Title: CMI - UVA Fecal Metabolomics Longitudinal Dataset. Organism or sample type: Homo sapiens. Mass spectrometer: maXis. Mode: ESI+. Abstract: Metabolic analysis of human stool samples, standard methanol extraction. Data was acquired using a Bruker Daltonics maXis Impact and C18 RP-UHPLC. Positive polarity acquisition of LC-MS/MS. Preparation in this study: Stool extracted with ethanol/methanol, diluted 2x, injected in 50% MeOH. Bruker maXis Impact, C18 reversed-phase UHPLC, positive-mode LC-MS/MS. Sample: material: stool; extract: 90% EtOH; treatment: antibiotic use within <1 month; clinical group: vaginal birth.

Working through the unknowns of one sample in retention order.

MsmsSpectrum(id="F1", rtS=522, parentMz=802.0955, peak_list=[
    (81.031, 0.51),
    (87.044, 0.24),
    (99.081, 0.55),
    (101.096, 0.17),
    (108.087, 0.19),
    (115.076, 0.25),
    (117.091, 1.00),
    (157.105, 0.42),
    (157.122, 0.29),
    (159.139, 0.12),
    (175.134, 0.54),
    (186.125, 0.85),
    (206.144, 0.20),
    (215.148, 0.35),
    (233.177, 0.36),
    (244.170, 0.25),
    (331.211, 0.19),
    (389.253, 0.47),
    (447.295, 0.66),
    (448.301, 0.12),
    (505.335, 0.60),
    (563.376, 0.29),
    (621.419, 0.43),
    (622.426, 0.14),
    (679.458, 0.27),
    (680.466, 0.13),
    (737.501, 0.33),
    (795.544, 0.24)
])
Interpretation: Small ions: 159.139 C9H19O2+, 115.076 C6H11O2+, 87.044 C4H7O2+. No formula scored well. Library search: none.

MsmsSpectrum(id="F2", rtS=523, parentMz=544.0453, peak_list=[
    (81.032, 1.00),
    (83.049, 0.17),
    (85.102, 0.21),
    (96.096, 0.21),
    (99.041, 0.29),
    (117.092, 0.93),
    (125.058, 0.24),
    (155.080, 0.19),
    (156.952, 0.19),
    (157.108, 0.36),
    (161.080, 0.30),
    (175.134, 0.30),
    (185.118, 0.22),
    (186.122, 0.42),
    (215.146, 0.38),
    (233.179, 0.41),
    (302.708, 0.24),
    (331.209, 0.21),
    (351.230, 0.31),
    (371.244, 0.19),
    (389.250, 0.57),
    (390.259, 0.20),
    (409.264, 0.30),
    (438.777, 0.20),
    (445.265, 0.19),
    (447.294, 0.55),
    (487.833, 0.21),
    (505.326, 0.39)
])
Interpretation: Small ions: 117.092 C6H13O2+, 85.102 C6H13+. No formula scored well. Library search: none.

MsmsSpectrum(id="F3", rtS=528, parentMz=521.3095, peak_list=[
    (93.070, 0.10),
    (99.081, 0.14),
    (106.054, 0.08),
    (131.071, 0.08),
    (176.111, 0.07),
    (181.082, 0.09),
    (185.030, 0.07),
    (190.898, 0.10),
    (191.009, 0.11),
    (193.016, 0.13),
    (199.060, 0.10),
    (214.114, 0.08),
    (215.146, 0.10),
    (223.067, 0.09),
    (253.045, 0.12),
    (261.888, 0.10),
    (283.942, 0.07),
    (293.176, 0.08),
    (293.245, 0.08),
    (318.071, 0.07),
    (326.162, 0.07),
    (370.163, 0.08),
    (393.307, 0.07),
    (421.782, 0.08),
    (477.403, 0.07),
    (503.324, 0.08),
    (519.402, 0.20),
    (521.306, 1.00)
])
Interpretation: Small ions: 131.071 C6H11O3+, 99.081 C6H11O+, 93.070 C7H9+. No formula scored well. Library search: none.

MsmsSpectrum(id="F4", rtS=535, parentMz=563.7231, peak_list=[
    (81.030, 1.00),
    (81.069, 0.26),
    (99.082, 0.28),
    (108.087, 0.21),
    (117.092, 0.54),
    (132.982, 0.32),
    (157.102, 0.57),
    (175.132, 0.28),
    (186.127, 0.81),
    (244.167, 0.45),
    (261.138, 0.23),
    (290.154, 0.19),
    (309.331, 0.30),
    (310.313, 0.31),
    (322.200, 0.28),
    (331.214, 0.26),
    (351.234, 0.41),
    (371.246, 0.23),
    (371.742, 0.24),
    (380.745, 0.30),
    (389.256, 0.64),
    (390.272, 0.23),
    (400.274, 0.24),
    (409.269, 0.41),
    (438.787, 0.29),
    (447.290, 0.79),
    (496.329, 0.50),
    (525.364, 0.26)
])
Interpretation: Small ions: 157.102 C12H13+, 117.092 C6H13O2+. No formula scored well. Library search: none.

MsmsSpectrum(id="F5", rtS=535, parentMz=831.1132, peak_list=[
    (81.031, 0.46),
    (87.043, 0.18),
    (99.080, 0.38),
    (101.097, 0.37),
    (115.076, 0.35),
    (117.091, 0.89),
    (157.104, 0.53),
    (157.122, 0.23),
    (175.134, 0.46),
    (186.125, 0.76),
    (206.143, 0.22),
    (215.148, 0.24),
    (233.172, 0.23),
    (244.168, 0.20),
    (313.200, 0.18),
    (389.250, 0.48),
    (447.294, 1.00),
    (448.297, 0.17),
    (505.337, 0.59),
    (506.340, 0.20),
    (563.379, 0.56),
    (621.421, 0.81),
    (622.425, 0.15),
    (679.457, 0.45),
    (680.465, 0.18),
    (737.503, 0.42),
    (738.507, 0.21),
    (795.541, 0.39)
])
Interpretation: Small ions: 115.076 C6H11O2+, 101.097 C6H13O+. No formula scored well. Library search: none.

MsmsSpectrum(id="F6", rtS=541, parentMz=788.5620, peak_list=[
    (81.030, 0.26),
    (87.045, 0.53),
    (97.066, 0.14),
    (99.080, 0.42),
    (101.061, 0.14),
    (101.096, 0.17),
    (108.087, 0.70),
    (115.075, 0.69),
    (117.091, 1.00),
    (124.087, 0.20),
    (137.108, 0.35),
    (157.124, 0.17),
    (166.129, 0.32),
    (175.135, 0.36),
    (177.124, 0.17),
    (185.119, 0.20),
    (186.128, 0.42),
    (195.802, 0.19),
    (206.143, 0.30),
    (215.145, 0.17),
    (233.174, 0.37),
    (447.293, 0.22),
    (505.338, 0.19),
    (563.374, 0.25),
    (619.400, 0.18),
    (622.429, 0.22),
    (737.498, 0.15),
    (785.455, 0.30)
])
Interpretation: Small ions: 157.124 C9H17O2+, 137.108 C8H13N2+, 97.066 C6H9O+, 87.045 C4H7O2+. No formula scored well. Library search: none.
